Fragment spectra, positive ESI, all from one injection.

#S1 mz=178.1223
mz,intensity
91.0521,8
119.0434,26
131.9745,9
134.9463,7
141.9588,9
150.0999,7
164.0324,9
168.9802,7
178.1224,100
Ion formula C11H16NO+; adduct and structure open. Retention time: 1.8 min.

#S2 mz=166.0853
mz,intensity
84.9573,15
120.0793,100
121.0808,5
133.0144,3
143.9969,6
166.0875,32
Best ion formula, uncertain: C9H12NO2+. A better scan would help confirm this. Retention time: 0.7 min.

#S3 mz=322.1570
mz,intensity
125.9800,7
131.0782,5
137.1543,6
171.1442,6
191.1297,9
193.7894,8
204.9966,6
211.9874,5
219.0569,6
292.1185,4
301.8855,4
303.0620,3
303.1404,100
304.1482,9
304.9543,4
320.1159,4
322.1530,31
Best ion formula, uncertain: C19H20N3O2+. A better scan would help confirm this. Retention time: 2.0 min.

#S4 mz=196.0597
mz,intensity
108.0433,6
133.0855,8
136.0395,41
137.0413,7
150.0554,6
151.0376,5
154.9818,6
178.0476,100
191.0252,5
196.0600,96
Ion formula C9H10NO4+; adduct and structure open. A better scan would help confirm this. Retention time: 2.0 min.

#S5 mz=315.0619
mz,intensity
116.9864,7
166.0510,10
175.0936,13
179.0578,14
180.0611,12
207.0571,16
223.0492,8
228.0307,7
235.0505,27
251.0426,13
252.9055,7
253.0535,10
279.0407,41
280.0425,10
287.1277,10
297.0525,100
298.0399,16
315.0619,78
Ion formula C15H11N2O6+; adduct and structure open. A better scan would help confirm this. Retention time: 2.0 min.

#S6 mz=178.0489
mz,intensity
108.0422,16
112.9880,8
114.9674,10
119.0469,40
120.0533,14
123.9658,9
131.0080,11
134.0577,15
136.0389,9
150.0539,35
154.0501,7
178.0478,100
Mass differences fit CO to 150.0539, C2H2O to 136.0389, CO2 to 134.0577. Low-mass fragments fit 154.0501 C7H8NO3+. Formula: undetermined. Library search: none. Retention time: 2.0 min.

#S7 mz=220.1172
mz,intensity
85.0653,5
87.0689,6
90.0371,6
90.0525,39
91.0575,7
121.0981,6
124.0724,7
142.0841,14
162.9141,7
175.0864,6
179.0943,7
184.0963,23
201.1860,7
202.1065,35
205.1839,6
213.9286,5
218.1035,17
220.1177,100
Ion C9H18NO5+, likely [M+H]+ of C9H17NO5; structure open. Retention time: 0.8 min.

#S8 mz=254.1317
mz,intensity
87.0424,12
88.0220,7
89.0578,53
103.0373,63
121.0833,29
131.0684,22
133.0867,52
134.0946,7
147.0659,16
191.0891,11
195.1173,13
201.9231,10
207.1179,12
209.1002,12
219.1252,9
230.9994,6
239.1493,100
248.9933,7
Reads as magnesium adduct ion (MgC8H21N3O3Na+). Confidence 0.52. Retention time: 1.8 min.

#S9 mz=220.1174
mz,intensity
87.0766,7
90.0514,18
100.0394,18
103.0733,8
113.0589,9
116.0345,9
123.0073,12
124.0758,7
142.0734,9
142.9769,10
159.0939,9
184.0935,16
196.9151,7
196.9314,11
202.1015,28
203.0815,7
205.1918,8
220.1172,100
Ion formula C9H18NO5+; adduct and structure open. Retention time: 0.9 min.

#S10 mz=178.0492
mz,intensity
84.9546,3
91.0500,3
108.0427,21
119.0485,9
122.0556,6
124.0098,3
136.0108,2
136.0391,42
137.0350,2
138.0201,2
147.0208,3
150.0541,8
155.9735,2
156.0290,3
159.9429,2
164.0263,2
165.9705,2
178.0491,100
[M+H-H2O]+ of C9H9NO4, probably N-Acetyl Mesalazine, CC(=O)Nc1ccc(O)c(C(=O)O)c1. A better scan would help confirm this. Confidence 0.85. Retention time: 2.0 min.
Ranked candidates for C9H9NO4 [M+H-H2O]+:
  N-Acetyl Mesalazine, CC(=O)Nc1ccc(O)c(C(=O)O)c1 (0.85)
  other (0.15)
Peak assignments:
  178.0491 C9H8NO3+ precursor
  150.0541 C8H8NO2+ (loss of CO)
  136.0391 C7H6NO2+ (loss of C2H2O)
  119.0485 C8H7O+ (loss of CHNO2)

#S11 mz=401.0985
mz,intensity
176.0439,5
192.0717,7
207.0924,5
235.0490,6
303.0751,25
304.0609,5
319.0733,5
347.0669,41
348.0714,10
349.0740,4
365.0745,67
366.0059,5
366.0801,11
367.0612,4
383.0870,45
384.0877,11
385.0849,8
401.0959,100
Ion C19H17N2O8+, likely [M+H]+ of C19H16N2O8; structure open. Confidence 0.85. Retention time: 2.1 min.
Peak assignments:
  401.0959 C19H17N2O8+ precursor
  383.0870 C19H15N2O7+ (loss of H2O)
  365.0745 C19H13N2O6+ (loss of 2 H2O)
  347.0669 C19H11N2O5+ (loss of 3 H2O)
  304.0609 C18H10NO4+ (loss of CH7NO4)
  303.0751 C18H11N2O3+ (loss of CH6O5)
  207.0924 C14H11N2+ (loss of C5H6O8)

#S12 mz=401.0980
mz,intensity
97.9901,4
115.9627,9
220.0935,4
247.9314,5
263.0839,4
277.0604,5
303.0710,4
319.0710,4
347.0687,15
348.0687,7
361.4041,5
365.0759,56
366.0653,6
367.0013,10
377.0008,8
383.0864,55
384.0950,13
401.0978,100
Ion C19H17N2O8+, likely [M+H]+ of C19H16N2O8; structure open. A better scan would help confirm this. Confidence 0.84. Retention time: 2.1 min.
Peak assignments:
  401.0978 C19H17N2O8+ precursor
  384.0950 C19H16N2O7+•
  383.0864 C19H15N2O7+ (loss of H2O)
  365.0759 C19H13N2O6+ (loss of 2 H2O)
  348.0687 C16H14NO8+ (loss of C3H3N)
  319.0710 C18H11N2O4+ (loss of CH6O4)
  277.0604 C16H9N2O3+ (loss of C3H8O5)

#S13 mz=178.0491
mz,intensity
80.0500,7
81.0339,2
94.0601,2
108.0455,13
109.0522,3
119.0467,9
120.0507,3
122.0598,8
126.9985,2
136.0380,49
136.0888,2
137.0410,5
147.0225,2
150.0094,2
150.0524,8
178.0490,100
Ion formula C9H8NO3+; adduct and structure open. A better scan would help confirm this. Retention time: 2.1 min.

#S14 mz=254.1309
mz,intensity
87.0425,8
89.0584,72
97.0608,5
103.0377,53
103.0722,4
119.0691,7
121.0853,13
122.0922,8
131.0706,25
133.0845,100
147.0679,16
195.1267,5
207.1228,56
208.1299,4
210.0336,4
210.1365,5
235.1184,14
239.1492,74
Formula: undetermined. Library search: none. Retention time: 1.8 min.

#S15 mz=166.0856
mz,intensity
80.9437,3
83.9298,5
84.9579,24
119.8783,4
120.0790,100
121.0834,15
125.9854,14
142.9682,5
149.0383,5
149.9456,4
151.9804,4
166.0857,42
Best ion formula, uncertain: C9H12NO2+. A better scan would help confirm this. Retention time: 0.7 min.

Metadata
Organism: Homo sapiens
Instrument: maXis impact HD
Extract: 90% ethanol-water
Material: stool (fecal swab)
Method: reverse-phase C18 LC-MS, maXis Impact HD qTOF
Title: American Gut Phase 1 - Metabolomics
Keywords: human, stool, fecal, metabolome
Accession: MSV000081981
